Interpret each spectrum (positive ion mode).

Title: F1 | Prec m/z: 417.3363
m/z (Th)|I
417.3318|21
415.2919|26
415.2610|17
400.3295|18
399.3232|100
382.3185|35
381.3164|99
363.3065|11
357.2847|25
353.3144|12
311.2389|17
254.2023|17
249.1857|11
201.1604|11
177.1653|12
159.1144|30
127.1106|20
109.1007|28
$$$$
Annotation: Ion formula C27H45O3+; adduct and structure open. It comes off at 298 s.

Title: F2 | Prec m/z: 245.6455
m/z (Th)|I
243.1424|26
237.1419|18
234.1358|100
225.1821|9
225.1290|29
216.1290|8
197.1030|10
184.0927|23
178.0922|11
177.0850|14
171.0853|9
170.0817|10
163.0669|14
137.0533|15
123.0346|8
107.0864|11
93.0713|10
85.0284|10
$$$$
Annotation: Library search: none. Formula: undetermined. It comes off at 315 s.

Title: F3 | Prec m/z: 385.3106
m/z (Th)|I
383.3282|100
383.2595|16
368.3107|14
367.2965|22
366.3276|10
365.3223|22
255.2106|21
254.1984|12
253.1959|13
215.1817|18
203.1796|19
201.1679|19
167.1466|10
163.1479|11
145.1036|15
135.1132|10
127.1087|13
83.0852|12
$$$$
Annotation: Best ion formula, uncertain: C26H41O2+. Much of the strong signal is not assigned to this ion. It comes off at 321 s.

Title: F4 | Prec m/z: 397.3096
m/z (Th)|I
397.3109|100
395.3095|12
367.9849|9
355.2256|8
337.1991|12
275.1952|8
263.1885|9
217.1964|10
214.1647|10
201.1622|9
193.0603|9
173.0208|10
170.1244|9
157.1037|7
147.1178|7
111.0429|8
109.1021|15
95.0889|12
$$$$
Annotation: Best ion formula, uncertain: C27H41O2+. It comes off at 321 s.

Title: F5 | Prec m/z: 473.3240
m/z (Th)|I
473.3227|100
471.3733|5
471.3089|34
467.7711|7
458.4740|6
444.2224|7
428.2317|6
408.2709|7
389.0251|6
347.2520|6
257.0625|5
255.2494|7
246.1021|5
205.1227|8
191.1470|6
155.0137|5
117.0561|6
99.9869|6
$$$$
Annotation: Best ion formula, uncertain: C27H46NaO5+. Another ion of the same compound would help confirm this. It comes off at 321 s.

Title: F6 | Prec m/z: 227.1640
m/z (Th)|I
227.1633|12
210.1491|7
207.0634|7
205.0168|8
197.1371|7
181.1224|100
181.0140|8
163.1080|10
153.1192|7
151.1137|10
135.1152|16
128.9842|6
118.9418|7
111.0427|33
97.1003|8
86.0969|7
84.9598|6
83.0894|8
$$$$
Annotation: Best ion formula, uncertain: C13H23O3+. It comes off at 330 s.
Possible structures for C13H22O3 [M+H]+ (probability): ethyl 6-(2-oxocyclopentyl)hexanoate, CCOC(=O)CCCCCC1CCCC1=O: 0.14 | ethyl 5,5,7-trimethyl-1-oxaspiro[2.5]octane-2-carboxylate, CCOC(=O)C1OC12CC(C)CC(C)(C)C2: 0.07 | ethyl 4,7,7-trimethyl-1-oxaspiro[2.5]octane-2-carboxylate, CCOC(=O)C1OC12CC(C)(C)CCC2C: 0.03 | none of these: 0.76
Assigned peaks: 227.1633 = precursor | 181.1224 = C11H17O2+ loss of C2H6O | 97.1003 = C7H13+ loss of C6H10O3

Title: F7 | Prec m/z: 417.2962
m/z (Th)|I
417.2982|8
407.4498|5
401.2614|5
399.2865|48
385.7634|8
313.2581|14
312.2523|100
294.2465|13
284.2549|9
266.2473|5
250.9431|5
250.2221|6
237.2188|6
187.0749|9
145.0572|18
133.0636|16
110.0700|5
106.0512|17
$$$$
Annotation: Best ion formula, uncertain: C21H41N2O6+. A better scan would help confirm this. It comes off at 335 s.
Assigned peaks: 417.2982 = precursor | 399.2865 = C21H39N2O5+ loss of H2O | 312.2523 = C18H34NO3+ loss of C3H7NO3 | 266.2473 = C17H32NO+ loss of C4H9NO5 | 187.0749 = C12H11O2+

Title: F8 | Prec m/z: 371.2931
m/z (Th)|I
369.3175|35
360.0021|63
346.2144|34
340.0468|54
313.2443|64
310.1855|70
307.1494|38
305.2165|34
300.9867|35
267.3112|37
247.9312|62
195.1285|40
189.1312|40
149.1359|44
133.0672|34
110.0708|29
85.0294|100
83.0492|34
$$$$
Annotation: Best ion formula, uncertain: C25H39O2+. A better scan would help confirm this. Much of the strong signal is not assigned to this ion. It comes off at 336 s.

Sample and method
Organism or sample type: Homo sapiens
Instrument: impact
Preparation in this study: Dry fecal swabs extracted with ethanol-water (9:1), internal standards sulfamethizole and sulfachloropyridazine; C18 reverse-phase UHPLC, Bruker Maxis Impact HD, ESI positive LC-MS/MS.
This injection: extract: ethanol-water (9:1); time: day 12; clinical group: healthy; method: C18 reverse phase, ESI positive, Maxis Impact HD; material: feces
Title: Malawi Legume Study
